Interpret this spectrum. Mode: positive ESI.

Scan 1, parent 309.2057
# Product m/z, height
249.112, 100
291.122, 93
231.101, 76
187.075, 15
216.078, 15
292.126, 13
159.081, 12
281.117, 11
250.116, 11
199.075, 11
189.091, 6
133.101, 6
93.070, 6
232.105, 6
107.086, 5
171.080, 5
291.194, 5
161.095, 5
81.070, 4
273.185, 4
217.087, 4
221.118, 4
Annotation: Tentative composition C18H29O4+. Much of the strong signal is not assigned to this ion. RT = 585 s

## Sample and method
The study covers: Aspergillaceae sp., Meruliaceae sp.
MS platform: Q Exactive Plus
Extract: 50/50 methanol/water
Material: unwetted wood shavings
Dataset: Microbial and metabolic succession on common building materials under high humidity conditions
Tags: metabolomics, built environment, wood
